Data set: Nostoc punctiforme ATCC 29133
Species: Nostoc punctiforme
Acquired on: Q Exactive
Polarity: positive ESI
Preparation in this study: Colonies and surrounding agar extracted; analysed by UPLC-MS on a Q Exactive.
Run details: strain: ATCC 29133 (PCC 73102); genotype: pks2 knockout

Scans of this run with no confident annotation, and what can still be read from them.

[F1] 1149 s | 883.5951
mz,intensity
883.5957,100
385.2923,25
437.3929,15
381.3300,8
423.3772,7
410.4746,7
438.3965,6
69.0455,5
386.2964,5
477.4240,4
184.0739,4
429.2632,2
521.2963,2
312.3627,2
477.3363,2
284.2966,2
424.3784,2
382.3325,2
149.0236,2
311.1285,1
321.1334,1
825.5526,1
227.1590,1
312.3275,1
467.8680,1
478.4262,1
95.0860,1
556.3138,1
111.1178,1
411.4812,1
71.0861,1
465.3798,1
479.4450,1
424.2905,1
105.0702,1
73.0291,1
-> Fragments with one fitting formula: 111.1178 C8H15+, 95.0860 C7H11+, 71.0861 C5H11+, 69.0455 C3H5N2+.

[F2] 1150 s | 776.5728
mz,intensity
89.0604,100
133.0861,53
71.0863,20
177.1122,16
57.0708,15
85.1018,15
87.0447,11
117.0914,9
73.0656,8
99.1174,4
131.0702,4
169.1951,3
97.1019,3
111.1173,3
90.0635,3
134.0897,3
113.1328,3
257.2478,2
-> Fragments with one fitting formula: 133.0861 C6H13O3+, 117.0914 C6H13O2+, 89.0604 C4H9O2+, 87.0447 C4H7O2+, 85.1018 C6H13+, 73.0656 C4H9O+, 71.0863 C5H11+, 57.0708 C4H9+. Often a marker: 133.0861 (polyethylene glycol unit), 89.0604 (polyethylene glycol unit); isomers are possible.

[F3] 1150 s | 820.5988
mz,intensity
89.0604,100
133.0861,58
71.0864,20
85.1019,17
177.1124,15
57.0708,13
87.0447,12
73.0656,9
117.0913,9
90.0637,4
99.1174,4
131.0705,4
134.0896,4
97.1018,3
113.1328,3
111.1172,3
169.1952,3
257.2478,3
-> Fragments with one fitting formula: 133.0861 C6H13O3+, 117.0913 C6H13O2+, 89.0604 C4H9O2+, 87.0447 C4H7O2+, 85.1019 C6H13+, 73.0656 C4H9O+, 71.0864 C5H11+, 57.0708 C4H9+. Often a marker: 133.0861 (polyethylene glycol unit), 89.0604 (polyethylene glycol unit); isomers are possible.

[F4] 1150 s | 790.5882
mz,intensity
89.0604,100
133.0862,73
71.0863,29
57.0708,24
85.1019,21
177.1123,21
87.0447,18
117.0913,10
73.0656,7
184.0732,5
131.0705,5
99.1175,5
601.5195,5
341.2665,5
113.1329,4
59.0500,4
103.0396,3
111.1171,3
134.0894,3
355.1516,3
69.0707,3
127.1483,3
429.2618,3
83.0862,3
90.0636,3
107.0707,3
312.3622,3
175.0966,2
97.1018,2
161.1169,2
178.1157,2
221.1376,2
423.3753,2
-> Fragments with one fitting formula: 133.0862 C6H13O3+, 117.0913 C6H13O2+, 89.0604 C4H9O2+, 87.0447 C4H7O2+, 85.1019 C6H13+, 73.0656 C4H9O+, 71.0863 C5H11+, 57.0708 C4H9+. Often a marker: 133.0862 (polyethylene glycol unit), 89.0604 (polyethylene glycol unit); isomers are possible.

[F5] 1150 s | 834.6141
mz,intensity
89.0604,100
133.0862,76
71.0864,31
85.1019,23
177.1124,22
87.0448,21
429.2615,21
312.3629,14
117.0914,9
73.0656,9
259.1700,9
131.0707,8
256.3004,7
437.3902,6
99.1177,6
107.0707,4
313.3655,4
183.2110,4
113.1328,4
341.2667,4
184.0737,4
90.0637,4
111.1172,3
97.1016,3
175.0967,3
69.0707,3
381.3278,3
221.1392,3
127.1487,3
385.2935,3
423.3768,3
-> Fragments with one fitting formula: 133.0862 C6H13O3+, 131.0707 C6H11O3+, 117.0914 C6H13O2+, 99.1177 C7H15+, 89.0604 C4H9O2+, 87.0448 C4H7O2+, 85.1019 C6H13+, 73.0656 C4H9O+, 71.0864 C5H11+. Often a marker: 133.0862 (polyethylene glycol unit), 89.0604 (polyethylene glycol unit); isomers are possible.

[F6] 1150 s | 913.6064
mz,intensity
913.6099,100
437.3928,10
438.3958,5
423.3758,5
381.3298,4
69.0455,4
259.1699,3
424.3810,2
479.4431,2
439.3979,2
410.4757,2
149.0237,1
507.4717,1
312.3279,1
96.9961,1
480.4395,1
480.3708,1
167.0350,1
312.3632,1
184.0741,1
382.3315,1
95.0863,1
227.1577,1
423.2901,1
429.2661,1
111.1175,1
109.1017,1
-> Fragments with one fitting formula: 111.1175 C8H15+, 109.1017 C8H13+, 95.0863 C7H11+, 69.0455 C3H5N2+.

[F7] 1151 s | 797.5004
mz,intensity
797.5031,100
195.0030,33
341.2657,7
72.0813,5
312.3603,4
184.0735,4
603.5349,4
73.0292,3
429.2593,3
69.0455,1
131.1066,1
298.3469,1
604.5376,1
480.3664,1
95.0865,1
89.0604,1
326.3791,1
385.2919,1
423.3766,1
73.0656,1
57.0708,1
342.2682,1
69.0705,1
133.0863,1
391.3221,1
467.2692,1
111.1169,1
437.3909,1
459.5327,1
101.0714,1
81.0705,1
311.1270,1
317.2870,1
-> Fragments with one fitting formula: 73.0292 C3H5O2+, 72.0813 C4H10N+.

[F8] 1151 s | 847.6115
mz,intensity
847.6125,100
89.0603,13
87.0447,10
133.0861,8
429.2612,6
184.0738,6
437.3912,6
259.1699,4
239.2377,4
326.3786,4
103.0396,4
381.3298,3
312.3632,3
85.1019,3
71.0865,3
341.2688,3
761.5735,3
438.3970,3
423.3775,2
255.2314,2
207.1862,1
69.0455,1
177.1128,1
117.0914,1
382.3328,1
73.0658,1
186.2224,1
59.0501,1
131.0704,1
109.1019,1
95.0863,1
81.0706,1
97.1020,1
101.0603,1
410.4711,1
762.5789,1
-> Fragments with one fitting formula: 133.0861 C6H13O3+, 117.0914 C6H13O2+, 109.1019 C8H13+, 103.0396 C4H7O3+, 101.0603 C5H9O2+, 97.1020 C7H13+, 95.0863 C7H11+, 89.0603 C4H9O2+, 87.0447 C4H7O2+, 85.1019 C6H13+, 81.0706 C6H9+, 69.0455 C3H5N2+. Often a marker: 133.0861 (polyethylene glycol unit), 89.0603 (polyethylene glycol unit); isomers are possible.

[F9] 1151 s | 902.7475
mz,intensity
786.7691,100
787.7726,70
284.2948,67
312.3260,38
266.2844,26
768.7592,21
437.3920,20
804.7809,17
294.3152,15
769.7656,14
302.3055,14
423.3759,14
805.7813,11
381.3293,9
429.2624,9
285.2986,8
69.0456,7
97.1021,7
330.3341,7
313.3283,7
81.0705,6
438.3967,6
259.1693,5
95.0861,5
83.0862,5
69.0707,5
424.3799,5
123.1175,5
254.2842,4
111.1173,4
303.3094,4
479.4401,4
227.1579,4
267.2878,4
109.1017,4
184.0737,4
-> Fragments with one fitting formula: 97.1021 C7H13+, 95.0861 C7H11+, 81.0705 C6H9+, 69.0456 C3H5N2+.

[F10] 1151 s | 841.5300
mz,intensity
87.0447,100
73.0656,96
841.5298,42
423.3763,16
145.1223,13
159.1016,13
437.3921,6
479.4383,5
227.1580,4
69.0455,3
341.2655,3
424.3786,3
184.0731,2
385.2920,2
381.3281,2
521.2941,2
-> Fragments with one fitting formula: 87.0447 C4H7O2+, 73.0656 C4H9O+.

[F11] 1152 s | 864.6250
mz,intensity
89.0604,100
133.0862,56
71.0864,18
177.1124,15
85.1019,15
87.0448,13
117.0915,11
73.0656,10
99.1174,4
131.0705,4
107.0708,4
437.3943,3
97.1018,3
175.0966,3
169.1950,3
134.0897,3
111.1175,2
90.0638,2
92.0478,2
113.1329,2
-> Fragments with one fitting formula: 133.0862 C6H13O3+, 117.0915 C6H13O2+, 89.0604 C4H9O2+, 87.0448 C4H7O2+, 85.1019 C6H13+, 73.0656 C4H9O+, 71.0864 C5H11+. Often a marker: 133.0862 (polyethylene glycol unit), 89.0604 (polyethylene glycol unit); isomers are possible.

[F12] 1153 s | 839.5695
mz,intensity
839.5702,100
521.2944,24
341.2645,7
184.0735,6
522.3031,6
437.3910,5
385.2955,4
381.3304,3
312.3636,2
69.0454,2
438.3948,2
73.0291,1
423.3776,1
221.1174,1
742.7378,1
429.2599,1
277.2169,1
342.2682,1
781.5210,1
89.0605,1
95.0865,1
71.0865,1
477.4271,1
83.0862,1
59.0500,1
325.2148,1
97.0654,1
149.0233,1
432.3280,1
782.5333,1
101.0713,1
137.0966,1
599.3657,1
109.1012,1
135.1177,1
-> Fragments with one fitting formula: 73.0291 C3H5O2+, 69.0454 C3H5N2+.

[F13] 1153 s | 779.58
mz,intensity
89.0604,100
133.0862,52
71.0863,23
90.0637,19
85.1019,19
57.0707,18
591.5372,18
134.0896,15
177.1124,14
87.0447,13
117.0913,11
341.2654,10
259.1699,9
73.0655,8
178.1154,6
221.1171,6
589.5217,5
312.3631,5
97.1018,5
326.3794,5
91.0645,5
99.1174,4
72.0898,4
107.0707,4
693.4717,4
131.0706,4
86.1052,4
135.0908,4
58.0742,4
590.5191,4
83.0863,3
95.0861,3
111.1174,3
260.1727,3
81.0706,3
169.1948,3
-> Fragments with one fitting formula: 133.0862 C6H13O3+, 117.0913 C6H13O2+, 97.1018 C7H13+, 89.0604 C4H9O2+, 87.0447 C4H7O2+, 85.1019 C6H13+, 73.0655 C4H9O+, 71.0863 C5H11+, 57.0707 C4H9+. Often a marker: 133.0862 (polyethylene glycol unit), 89.0604 (polyethylene glycol unit); isomers are possible.

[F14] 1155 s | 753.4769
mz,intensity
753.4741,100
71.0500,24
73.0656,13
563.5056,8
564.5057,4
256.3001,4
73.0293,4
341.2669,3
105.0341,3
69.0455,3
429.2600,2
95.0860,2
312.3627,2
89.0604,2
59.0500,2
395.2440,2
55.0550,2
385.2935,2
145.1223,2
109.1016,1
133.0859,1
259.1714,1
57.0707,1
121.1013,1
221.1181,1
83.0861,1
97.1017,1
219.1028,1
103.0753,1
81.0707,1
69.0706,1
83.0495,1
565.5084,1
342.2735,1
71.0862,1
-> Fragments with one fitting formula: 109.1016 C8H13+, 95.0860 C7H11+, 89.0604 C4H9O2+, 73.0656 C4H9O+, 73.0293 C3H5O2+, 71.0500 C4H7O+, 69.0455 C3H5N2+, 59.0500 C3H7O+, 55.0550 C4H7+.

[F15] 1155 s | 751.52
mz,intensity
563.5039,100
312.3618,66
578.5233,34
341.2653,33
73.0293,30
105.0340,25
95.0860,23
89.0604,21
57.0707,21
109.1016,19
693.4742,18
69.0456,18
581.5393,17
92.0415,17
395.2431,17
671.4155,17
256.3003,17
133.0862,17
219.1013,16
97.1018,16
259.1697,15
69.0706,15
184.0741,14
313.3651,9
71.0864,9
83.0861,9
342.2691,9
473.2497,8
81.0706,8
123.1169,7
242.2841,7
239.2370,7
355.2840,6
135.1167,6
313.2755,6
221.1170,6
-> Fragments with one fitting formula: 135.1167 C10H15+, 133.0862 C6H13O3+, 123.1169 C9H15+, 109.1016 C8H13+, 97.1018 C7H13+, 95.0860 C7H11+, 89.0604 C4H9O2+, 83.0861 C6H11+, 81.0706 C6H9+, 73.0293 C3H5O2+, 71.0864 C5H11+, 69.0706 C5H9+, 69.0456 C3H5N2+, 57.0707 C4H9+. Often a marker: 133.0862 (polyethylene glycol unit), 89.0604 (polyethylene glycol unit); isomers are possible.

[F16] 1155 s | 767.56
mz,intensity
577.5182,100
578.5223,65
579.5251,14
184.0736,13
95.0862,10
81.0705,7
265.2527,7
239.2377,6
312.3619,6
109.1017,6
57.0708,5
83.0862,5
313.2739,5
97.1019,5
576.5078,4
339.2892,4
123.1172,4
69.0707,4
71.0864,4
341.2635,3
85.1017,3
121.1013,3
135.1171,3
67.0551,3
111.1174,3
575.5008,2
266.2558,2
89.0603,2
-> Fragments with one fitting formula: 109.1017 C8H13+, 95.0862 C7H11+, 83.0862 C6H11+, 81.0705 C6H9+.
